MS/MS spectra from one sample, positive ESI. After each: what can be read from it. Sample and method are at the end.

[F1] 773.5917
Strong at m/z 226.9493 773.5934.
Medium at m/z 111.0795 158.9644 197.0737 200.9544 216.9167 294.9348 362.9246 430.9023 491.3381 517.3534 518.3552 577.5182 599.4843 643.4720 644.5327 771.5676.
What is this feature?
Best ion formula, uncertain: C43H83NO8P+. The selected precursor is its M+1 isotope peak. Observed at 630 s.

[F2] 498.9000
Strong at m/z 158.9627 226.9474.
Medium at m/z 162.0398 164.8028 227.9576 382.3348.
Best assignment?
Likely inorganic or metal-containing ion. Confidence 0.80. Observed at 630 s.

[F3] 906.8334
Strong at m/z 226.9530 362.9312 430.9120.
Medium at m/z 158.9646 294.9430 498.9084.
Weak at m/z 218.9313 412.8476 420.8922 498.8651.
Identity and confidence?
Likely salt cluster ion: C13H9O22F6Na12+. This scan alone may not settle the call. Confidence 0.78. Observed at 614 s.

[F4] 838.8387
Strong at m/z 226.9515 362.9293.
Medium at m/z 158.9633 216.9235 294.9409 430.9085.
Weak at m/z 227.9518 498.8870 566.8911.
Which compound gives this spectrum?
Likely salt cluster ion: C12H8O20F6Na11+. Confidence 0.89. Observed at 615 s.

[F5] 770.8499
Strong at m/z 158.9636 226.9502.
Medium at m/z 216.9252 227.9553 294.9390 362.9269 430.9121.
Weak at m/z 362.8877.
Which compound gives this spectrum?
Likely salt cluster ion: C11H7O18F6Na10+. Confidence 0.90. Observed at 613 s.

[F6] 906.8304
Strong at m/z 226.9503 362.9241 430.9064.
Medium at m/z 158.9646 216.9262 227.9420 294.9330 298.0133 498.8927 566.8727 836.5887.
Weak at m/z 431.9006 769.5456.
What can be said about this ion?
Likely salt cluster ion: C13H13O26Na14+. This scan alone may not settle the call. Confidence 0.88. Observed at 635 s.

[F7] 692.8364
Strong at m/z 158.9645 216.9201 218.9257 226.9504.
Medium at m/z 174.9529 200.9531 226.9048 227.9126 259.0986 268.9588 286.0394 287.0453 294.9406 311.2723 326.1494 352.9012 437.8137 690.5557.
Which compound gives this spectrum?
Likely inorganic or metal-containing ion. Confidence 0.80. Observed at 636 s.

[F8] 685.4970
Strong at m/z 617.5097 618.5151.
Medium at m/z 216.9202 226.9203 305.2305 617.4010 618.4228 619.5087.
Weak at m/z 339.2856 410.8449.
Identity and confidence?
Likely inorganic or metal-containing ion. This scan alone may not settle the call. Confidence 0.77. Observed at 628 s.

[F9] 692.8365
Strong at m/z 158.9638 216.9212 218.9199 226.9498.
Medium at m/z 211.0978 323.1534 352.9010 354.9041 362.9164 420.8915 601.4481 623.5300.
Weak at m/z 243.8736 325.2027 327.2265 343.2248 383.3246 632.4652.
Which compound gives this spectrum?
Likely inorganic or metal-containing ion. Confidence 0.80. Observed at 604 s.

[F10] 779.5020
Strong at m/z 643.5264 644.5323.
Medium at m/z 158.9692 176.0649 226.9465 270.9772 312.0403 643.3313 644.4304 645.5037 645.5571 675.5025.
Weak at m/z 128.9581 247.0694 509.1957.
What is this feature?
Best ion formula, uncertain: C42H77KO8P+. Another ion of the same compound would help confirm this. Confidence 0.75. Observed at 626 s.

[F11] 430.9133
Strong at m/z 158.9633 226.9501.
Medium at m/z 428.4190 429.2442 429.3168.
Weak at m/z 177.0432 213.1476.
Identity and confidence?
Likely inorganic or metal-containing ion. Confidence 0.80. Observed at 625 s.

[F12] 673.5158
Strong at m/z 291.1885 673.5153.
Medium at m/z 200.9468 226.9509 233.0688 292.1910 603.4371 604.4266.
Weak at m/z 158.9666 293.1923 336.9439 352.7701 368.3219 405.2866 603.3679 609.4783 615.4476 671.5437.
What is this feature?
Best ion formula, uncertain: C40H74KO5+. Another ion of the same compound would help confirm this. Observed at 622 s.

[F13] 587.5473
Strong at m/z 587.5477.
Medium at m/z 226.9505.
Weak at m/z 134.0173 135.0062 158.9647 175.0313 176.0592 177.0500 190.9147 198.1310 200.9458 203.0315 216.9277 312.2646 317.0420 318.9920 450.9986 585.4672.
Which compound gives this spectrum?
Likely inorganic or metal-containing ion. This scan alone may not settle the call. Confidence 0.78. Observed at 635 s.

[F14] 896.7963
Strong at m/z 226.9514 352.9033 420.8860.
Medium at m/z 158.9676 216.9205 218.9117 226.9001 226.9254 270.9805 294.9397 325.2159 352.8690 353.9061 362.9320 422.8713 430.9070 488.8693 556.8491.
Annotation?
Likely salt cluster ion: C12H12O24ClNa14+. This scan alone may not settle the call. Confidence 0.84. Observed at 603 s.

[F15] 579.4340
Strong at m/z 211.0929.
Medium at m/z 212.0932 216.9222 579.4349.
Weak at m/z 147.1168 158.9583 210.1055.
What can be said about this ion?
Fragments: 211.0929 C9H16NaO4+, 147.1168 C11H15+. Tentatively CC(C)CCCC(C)C1CCC2C3CC=C4CC(OC(=O)CCCCCCCC(=O)O)CCC4(C)C3CCC12C or a related isomer (C36H60O4, [M+Na]+). Class: Steroids and steroid derivatives. Confidence 0.51. Observed at 606 s.
Ranked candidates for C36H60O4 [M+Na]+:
  46% CC(C)CCCC(C)C1CCC2C3CC=C4CC(OC(=O)CCCCCCCC(=O)O)CCC4(C)C3CCC12C
  6% COC(=O)CC(CC(C)C)C(=O)OC1CCC2(C)C(=CCC3C2CCC2(C)C(C(C)CCCC(C)C)CCC32)C1
  48% none of these

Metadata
Source given for the study: animalia
Instrument: maXis
Preparation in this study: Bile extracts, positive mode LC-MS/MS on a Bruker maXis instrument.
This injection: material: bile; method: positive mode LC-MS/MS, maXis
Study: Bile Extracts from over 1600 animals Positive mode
